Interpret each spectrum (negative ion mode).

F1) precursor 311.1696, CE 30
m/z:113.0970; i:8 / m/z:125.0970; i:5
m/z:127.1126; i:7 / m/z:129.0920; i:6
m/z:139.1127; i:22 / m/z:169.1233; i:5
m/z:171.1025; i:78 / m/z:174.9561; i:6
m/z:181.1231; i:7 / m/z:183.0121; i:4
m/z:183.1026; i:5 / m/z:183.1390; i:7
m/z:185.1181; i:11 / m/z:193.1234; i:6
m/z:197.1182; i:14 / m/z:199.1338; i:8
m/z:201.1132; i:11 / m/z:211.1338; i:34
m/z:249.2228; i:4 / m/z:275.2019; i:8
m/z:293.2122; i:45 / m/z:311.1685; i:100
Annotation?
Tentative composition C17H27O3S-. Confidence 0.77. The spectrum may be mixed. Elutes at 91 s.
Peak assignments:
311.1685 precursor
211.1338 C12H19O3-
199.1338 C11H19O3-
197.1182 C11H17O3-
193.1234 C12H17O2-
185.1181 C10H17O3-
183.1390 C11H19O2-
183.1026 C10H15O3-
183.0121 C8H7O3S-
181.1231 C11H17O2-
171.1025 C9H15O3-
169.1233 C10H17O2-
139.1127 C9H15O-
129.0920 C7H13O2-
127.1126 C8H15O-
125.0970 C8H13O-
113.0970 C7H13O-

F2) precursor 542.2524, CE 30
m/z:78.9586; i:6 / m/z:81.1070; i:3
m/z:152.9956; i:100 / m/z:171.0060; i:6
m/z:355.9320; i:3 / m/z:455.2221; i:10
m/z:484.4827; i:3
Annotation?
Tentatively the lipid LPS 20:5 (C26H42NO9P, [M-H]-). Confidence 0.51. Elutes at 92 s.
Peak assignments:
171.0060 C3H8O6P-
152.9956 C3H6O5P-
78.9586 O3P-

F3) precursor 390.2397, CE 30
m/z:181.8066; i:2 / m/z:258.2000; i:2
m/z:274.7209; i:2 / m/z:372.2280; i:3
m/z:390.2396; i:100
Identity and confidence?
Tentative composition C21H32N3O4-. Confidence 0.52. Elutes at 92 s.
Peak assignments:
390.2396 precursor
372.2280 C21H30N3O3- loss of H2O
258.2000 C18H26O-•

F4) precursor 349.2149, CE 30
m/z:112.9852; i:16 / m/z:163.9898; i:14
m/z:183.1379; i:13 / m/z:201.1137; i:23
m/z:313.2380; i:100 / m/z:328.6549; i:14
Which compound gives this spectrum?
Tentatively the lipid FA 18:1;O2 (C18H34O4, [M+Cl]-). Confidence 0.63. Elutes at 92 s.
Peak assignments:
313.2380 C18H33O4- loss of HCl
201.1137 C10H17O4-

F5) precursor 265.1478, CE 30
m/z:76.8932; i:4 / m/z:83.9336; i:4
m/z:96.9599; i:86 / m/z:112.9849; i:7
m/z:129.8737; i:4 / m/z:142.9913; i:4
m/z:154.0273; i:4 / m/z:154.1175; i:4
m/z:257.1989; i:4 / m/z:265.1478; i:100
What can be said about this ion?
Tentatively Dodecyl sulfate, CCCCCCCCCCCCOS(=O)(=O)O or a related isomer (C12H26O4S, [M-H]-). Class: Organic sulfuric acids and derivatives. Confidence 0.52. Elutes at 92 s.
Chance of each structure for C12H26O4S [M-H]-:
0.52 Dodecyl sulfate, CCCCCCCCCCCCOS(=O)(=O)O
0.48 none of these
Peak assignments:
265.1478 precursor
96.9599 HO4S-

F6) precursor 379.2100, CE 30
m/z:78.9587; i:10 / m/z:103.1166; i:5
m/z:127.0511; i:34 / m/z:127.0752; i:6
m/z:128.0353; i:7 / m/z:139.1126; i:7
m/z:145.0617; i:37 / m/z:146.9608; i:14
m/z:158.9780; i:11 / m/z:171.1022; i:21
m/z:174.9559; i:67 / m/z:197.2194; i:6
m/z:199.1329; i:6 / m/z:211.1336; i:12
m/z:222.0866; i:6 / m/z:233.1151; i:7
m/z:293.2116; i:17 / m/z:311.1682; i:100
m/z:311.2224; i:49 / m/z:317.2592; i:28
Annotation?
The ion is C19H32NaO6-. Another ion of the same compound would help confirm this. Some main peaks are unassigned, so the spectrum may be mixed. The spectrum may be mixed. Elutes at 92 s.

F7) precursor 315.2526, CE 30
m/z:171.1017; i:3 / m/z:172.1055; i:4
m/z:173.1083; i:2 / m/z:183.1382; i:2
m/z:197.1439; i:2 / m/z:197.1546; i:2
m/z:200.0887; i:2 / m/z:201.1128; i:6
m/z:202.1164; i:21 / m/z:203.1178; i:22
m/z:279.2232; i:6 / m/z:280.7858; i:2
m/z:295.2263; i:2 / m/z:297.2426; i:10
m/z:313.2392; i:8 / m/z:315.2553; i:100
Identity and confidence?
The ion is C18H35O4-. A better scan would help confirm this. The spectrum may be mixed. Elutes at 93 s.

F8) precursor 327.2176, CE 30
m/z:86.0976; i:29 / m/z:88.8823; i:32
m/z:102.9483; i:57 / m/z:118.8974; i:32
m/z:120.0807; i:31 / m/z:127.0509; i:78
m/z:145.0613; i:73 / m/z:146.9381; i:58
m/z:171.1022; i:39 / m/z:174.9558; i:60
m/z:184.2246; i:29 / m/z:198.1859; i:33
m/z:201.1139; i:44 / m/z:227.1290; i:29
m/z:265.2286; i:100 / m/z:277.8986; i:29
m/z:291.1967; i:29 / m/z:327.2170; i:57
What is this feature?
The ion is C18H31O5-. A better scan would help confirm this. Some main peaks are unassigned, so the spectrum may be mixed. The spectrum may be mixed. Elutes at 93 s.

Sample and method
Sample origin: Helicoverpa armigera
Acquired on: Thermo Fusion Tribrid Orbitrap
Material: whole larvae
Treatment: artificial diet (control)
Medium: artificial diet
Method: negative mode
Time: early response (0.5-6 h)
This injection: sample source: Early
Study: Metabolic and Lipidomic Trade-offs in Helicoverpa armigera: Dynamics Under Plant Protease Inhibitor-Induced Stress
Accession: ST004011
